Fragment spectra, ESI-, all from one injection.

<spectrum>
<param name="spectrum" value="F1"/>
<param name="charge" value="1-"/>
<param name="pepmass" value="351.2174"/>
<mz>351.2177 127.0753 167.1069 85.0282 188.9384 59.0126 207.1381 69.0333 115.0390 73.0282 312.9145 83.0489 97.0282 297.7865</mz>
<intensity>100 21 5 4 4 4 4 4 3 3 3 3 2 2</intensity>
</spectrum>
Ion C20H31O5-, likely [M-H]- of C20H32O5; structure open. Eluted at 2.1 min. Collision energy 35.

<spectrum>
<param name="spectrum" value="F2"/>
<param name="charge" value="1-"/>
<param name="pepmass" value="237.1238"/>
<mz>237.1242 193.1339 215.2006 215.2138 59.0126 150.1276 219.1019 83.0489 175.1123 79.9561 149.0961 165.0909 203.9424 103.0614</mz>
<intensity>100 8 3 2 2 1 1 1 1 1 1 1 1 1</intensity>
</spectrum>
Ion formula C12H17N2O3-; adduct and structure open. A better scan would help confirm this. Eluted at 2.2 min. Collision energy 35.

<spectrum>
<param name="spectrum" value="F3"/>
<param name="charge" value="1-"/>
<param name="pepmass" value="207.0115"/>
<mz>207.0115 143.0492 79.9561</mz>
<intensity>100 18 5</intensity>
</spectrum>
Ion formula probably C10H7O3S-. A better scan would help confirm this. Eluted at 2.3 min. Collision energy 35.

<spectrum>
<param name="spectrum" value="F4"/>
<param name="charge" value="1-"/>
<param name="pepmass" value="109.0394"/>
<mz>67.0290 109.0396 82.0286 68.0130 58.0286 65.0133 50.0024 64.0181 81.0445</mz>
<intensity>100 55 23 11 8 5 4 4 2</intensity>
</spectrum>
Mass differences fit HCN to 82.0286, C2H2O to 67.0290. Eluted at 2.3 min. Collision energy 35.

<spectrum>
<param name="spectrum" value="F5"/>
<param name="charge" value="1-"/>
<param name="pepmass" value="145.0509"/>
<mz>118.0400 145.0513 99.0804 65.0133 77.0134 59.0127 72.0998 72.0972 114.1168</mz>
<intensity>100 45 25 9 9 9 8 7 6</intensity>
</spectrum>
Ion formula probably C6H9O4-. A better scan would help confirm this. Some main peaks are unassigned, so the spectrum may be mixed. Eluted at 2.3 min. Collision energy 35.

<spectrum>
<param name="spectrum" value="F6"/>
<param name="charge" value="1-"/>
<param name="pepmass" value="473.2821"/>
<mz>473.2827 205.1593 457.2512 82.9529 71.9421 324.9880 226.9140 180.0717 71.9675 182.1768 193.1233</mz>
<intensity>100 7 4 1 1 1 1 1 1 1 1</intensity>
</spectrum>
Ion formula probably C28H42O4P-. A better scan would help confirm this. Eluted at 2.4 min. Collision energy 35.

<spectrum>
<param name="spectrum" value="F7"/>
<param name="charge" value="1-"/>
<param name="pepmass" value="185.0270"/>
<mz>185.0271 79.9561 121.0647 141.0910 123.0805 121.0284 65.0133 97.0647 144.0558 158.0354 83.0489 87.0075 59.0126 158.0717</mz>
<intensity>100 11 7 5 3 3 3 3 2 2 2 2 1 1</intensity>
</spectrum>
Ion formula probably C8H9O3S-. A better scan would help confirm this. Eluted at 2.4 min. Collision energy 35.

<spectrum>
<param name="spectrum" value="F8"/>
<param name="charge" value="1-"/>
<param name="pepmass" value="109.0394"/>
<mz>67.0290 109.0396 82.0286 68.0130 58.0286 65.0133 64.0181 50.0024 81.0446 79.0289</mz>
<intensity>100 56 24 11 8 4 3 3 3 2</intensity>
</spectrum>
Mass differences fit HCN to 82.0286, C2H2O to 67.0290. Eluted at 2.5 min. Collision energy 35.

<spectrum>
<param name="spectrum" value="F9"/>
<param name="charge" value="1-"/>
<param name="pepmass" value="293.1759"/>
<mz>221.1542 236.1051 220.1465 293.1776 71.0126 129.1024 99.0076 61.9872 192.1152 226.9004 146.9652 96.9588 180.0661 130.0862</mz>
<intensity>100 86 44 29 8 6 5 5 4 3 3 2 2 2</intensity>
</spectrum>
Ion C17H25O4-, likely [M-H]- of C17H26O4; structure open. Eluted at 2.5 min. Collision energy 35.
Annotated peaks: 293.1776 C17H25O4- (precursor) | 236.1051 C13H16O4-• | 220.1465 C14H20O2-•
Possible structures for C17H26O4 [M-H]- (probability): 0.31 CC(C)(C)C1=CC(O)(CCC(=O)O)C=C(C(C)(C)C)C1=O | 0.04 CCOC(=O)C1=CC(O)(C(C)(C)C)C(=O)C(C(C)(C)C)=C1 | 0.04 (3,5-ditert-butyl-4-hydroxyphenyl) 3-hydroxypropanoate, CC(C)(C)c1cc(OC(=O)CCO)cc(C(C)(C)C)c1O | 0.61 other

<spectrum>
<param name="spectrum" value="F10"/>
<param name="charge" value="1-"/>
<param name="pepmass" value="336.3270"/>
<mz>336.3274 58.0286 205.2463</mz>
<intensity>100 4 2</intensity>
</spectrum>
Ion formula probably C22H42NO-. A better scan would help confirm this. Eluted at 2.6 min. Collision energy 35.

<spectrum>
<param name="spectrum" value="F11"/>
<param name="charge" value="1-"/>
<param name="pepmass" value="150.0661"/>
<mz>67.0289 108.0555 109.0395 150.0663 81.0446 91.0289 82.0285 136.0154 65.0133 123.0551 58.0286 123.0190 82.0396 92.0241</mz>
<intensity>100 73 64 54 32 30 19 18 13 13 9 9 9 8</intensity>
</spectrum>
Mass differences fit HCN to 123.0551, C2H2O to 108.0555. Eluted at 2.6 min. Collision energy 35.

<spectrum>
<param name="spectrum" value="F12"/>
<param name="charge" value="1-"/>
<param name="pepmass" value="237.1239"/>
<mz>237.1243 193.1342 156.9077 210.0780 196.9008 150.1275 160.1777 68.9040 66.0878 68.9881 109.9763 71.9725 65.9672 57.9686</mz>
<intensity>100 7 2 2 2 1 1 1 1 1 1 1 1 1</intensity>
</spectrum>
Ion formula C12H17N2O3-; adduct and structure open. A better scan would help confirm this. Eluted at 2.6 min. Collision energy 35.

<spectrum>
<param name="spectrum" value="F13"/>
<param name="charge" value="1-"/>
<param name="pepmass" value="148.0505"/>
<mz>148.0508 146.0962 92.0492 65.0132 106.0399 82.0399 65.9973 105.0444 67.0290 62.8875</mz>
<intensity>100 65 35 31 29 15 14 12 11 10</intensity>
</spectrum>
Mass differences fit C2H2O to 106.0399, HNCO to 105.0444. Eluted at 2.6 min. Collision energy 35.

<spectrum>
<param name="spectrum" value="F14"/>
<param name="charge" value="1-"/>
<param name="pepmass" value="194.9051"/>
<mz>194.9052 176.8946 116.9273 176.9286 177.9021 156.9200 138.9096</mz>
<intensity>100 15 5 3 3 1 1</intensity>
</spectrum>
Likely inorganic or metal-containing ion. Eluted at 2.7 min. Collision energy 35.

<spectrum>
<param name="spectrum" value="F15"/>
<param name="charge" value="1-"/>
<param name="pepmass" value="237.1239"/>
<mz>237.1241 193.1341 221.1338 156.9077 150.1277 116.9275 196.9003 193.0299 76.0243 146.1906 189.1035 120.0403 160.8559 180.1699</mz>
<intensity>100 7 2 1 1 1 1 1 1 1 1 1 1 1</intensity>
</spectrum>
Ion formula C12H17N2O3-; adduct and structure open. A better scan would help confirm this. Eluted at 2.8 min. Collision energy 35.

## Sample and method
Mass spectrometer: Q Exactive
Preparation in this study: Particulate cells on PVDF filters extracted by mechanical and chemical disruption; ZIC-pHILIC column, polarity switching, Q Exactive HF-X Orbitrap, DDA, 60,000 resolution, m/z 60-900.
Run type: pooled QC
Method: HILIC negative mode DDA
This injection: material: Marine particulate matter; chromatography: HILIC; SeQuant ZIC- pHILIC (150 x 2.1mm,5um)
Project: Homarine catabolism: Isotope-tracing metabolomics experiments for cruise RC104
